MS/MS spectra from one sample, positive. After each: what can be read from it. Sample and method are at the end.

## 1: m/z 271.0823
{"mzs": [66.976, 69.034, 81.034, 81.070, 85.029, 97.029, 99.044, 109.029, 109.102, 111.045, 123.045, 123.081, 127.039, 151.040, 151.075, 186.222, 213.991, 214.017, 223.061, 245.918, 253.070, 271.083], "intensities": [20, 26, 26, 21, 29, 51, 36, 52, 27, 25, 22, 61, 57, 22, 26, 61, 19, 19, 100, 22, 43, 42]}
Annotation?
Precursor loses C6H10O5 to 109.029. Ion formula probably C12H15O7+. Possibly formed in the source. Retention 5.9 min.

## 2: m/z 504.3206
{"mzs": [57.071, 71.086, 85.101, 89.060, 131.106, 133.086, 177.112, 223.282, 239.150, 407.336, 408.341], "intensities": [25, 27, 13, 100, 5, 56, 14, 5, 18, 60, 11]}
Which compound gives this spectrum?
Likely C12-alkyl-5-ethoxy-sulfate, CCCCCCCCCCCCOCCOCCOCCOCCOCCOS(=O)(=O)O or a close isomer (C22H46O9S, [M+NH4]+). Class: Organic sulfuric acids and derivatives. Retention 6.5 min.
Ranked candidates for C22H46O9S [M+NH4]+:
  C12-alkyl-5-ethoxy-sulfate, CCCCCCCCCCCCOCCOCCOCCOCCOCCOS(=O)(=O)O, p=71%
  something else, p=29%

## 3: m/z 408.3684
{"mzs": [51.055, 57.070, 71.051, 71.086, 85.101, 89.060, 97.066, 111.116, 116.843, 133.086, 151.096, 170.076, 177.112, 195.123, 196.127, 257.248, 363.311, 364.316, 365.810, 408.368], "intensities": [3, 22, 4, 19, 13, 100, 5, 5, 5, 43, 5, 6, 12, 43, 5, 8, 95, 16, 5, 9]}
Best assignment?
Precursor loses C2H7N to 363.311. [M+NH4]+ of C22H46O5; a weak lead is 2-[2-[2-(2-tetradecoxyethoxy)ethoxy]ethoxy]ethanol, CCCCCCCCCCCCCCOCCOCCOCCOCCO or something close to it. Class: Organooxygen compounds. Retention 6.5 min.
Ranked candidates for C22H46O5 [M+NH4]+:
  2-[2-[2-(2-tetradecoxyethoxy)ethoxy]ethoxy]ethanol, CCCCCCCCCCCCCCOCCOCCOCCOCCO, p=70%
  something else, p=30%

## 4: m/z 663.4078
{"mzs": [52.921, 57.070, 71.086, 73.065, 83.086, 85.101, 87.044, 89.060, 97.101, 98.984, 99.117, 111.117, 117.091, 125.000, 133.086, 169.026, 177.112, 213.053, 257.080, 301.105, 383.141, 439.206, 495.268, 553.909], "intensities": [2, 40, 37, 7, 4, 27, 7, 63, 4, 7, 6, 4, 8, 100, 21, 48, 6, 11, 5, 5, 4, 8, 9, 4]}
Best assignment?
[M+H]+ of C30H63O13P; a weak lead is CCCCCCCCCCCCOCCOCCOCCOCCOCCOCCOCCOCCOCCOP(=O)(O)O or something close to it. Class: Organic phosphoric acids and derivatives. Retention 6.4 min.
Ranked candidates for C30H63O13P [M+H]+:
  CCCCCCCCCCCCOCCOCCOCCOCCOCCOCCOCCOCCOCCOP(=O)(O)O, p=53%
  something else, p=47%

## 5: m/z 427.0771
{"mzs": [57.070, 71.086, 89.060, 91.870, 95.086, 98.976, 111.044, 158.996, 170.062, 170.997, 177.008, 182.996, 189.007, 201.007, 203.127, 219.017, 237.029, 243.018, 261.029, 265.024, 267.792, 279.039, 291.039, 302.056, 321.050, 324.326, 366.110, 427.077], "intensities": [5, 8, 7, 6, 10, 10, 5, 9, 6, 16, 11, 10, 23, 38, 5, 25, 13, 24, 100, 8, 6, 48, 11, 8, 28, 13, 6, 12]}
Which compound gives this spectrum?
Small ions: 95.086 C7H11+, 89.060 C4H9O2+, 71.086 C5H11+. Tentative formulas, best first: C12H19N4O11S+ (score 0.09, explains 88%). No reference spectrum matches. Retention 6.5 min.

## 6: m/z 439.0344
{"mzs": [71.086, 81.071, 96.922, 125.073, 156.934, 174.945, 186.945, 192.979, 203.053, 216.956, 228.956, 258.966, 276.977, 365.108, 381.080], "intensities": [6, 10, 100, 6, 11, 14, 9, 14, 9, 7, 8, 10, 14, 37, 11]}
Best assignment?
Likely inorganic or metal-containing ion. Retention 5.9 min.

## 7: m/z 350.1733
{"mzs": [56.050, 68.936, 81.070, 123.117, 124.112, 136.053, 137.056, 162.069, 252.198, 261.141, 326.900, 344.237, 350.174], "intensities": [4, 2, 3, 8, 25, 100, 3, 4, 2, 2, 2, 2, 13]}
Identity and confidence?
Small ions: 124.112 C8H14N+, 123.117 C9H15+. Tentative formulas, best first: C15H29NO6P+ (score 0.09, explains 69%). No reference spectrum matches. Retention 6.3 min.

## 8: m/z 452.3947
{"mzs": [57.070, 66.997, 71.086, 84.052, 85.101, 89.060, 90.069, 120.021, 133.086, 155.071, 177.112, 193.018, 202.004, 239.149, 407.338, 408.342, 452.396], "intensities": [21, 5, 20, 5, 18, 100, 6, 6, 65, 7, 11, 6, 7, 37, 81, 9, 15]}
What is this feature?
Precursor loses C2H7N to 407.338. [M+NH4]+ of C24H50O6; a weak lead is CCCCCCCCCCCCCCOCCOCCOCCOCCOCCO or something close to it. Retention 6.5 min.
Ranked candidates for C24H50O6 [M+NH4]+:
  CCCCCCCCCCCCCCOCCOCCOCCOCCOCCO, p=69%
  something else, p=31%

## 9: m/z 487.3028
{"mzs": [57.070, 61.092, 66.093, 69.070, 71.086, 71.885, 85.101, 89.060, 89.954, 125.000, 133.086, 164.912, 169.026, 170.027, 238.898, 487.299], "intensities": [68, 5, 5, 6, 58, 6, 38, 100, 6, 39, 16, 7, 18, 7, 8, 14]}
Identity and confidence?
Ion formula probably C22H48O9P+. This scan alone may not settle the call. Retention 6.0 min.

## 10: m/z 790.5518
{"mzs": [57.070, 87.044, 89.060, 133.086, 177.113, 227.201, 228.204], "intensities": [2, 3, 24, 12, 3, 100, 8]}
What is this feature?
Likely CCCCCCCCCCCC(=O)OCCOCCOCCOCCOCCOCCOCCOCCOCCOCCOCCOCCOCCO or a close isomer (C38H76O15, [M+NH4]+). Class: Fatty Acyls. Retention 6.6 min.
Ranked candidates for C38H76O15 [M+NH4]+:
  CCCCCCCCCCCC(=O)OCCOCCOCCOCCOCCOCCOCCOCCOCCOCCOCCOCCOCCO, p=73%
  something else, p=27%

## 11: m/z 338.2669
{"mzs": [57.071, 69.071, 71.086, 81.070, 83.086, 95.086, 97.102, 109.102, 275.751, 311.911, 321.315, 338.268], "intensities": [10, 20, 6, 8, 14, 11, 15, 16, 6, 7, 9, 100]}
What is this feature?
[M+Na]+ of C18H37NO3; a weak lead is N,N-bis(2-hydroxyethyl)tetradecanamide, CCCCCCCCCCCCCC(=O)N(CCO)CCO or something close to it. Class: Fatty Acyls. Another ion of the same compound would help confirm this. Retention 6.3 min.

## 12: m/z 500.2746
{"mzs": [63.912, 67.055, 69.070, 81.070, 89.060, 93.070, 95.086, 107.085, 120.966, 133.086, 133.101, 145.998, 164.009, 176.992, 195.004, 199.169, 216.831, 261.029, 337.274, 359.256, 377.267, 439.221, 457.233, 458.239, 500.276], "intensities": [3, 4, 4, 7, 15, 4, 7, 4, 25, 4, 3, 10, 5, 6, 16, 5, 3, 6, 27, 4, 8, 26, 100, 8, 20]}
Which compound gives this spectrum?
A weak lead: LPE 18:2, C23H44NO7P, [M+Na]+. Retention 6.0 min.

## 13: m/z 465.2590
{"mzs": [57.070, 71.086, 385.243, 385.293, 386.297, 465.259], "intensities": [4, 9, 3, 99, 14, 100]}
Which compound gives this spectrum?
Precursor loses HPO3 to 385.293. [M+Na]+ of C20H43O8P; a weak lead is CCCCCCCCCCCCOCCOCCOCCOCCOP(=O)(O)O or something close to it. Retention 6.1 min.
Ranked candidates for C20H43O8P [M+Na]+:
  CCCCCCCCCCCCOCCOCCOCCOCCOP(=O)(O)O, p=69%
  something else, p=31%

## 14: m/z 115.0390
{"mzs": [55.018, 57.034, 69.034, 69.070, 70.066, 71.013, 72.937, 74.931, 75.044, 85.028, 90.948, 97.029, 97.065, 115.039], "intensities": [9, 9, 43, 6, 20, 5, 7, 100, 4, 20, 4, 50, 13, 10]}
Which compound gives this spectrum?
Precursor loses H2O to 97.029, CH2O to 85.028, CH2O2 to 69.034. Small ions: 97.029 C5H5O2+, 85.028 C4H5O2+, 69.034 C4H5O+. No confident formula. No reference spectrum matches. Retention 6.3 min.

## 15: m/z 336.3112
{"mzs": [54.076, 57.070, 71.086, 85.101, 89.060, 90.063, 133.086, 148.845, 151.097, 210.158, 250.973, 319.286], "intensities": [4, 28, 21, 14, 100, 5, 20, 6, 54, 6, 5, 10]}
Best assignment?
[M+NH4]+ of C18H38O4; a weak lead is Triethylene Glycol Monododecyl Ether, CCCCCCCCCCCCOCCOCCOCCO or something close to it. Class: Organooxygen compounds. Retention 6.4 min.
Ranked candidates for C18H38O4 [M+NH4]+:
  Triethylene Glycol Monododecyl Ether, CCCCCCCCCCCCOCCOCCOCCO, p=52%
  2-[2-[2-(10-methylundecoxy)ethoxy]ethoxy]ethanol, CC(C)CCCCCCCCCOCCOCCOCCO, p=3%
  something else, p=45%

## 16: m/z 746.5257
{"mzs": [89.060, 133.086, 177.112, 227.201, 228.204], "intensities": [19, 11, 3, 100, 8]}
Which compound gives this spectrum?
Likely CCCCCCCCCCCC(=O)OCCOCCOCCOCCOCCOCCOCCOCCOCCOCCOCCOCCO or a close isomer (C36H72O14, [M+NH4]+). Class: Fatty Acyls. Retention 6.6 min.
Ranked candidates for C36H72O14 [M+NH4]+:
  CCCCCCCCCCCC(=O)OCCOCCOCCOCCOCCOCCOCCOCCOCCOCCOCCOCCO, p=71%
  something else, p=29%

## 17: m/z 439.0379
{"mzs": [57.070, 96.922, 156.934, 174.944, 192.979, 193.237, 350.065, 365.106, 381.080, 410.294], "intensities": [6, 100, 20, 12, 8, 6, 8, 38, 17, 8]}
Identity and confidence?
Likely inorganic or metal-containing ion. Retention 6.4 min.

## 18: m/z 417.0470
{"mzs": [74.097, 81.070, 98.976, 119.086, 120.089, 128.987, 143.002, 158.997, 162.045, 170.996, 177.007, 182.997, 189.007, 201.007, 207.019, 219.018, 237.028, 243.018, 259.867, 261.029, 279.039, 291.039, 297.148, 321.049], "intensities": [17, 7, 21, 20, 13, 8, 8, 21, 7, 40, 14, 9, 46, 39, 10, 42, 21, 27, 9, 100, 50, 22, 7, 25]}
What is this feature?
Small ions: 119.086 C9H11+, 81.070 C6H9+, 74.097 C4H12N+. No confident formula. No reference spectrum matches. Retention 6.1 min.

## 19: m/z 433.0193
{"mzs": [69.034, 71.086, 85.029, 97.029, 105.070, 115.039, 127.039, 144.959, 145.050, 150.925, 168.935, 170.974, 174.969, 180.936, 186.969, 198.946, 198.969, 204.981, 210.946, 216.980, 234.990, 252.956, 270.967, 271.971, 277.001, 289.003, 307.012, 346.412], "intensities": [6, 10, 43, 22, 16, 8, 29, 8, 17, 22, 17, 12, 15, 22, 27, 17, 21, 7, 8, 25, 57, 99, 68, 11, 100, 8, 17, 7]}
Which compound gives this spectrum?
Precursor loses C6H10O5 to 270.967, C6H12O6 to 252.956. Small ions: 127.039 C6H7O3+, 97.029 C5H5O2+, 85.029 C4H5O2+. No confident formula. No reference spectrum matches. Retention 6.5 min.

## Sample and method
Instrument: Q Exactive
Preparation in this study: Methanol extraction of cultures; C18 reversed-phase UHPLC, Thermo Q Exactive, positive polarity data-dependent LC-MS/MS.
Sample: run type: medium control
Data set: Cheese culture extracts 20190516
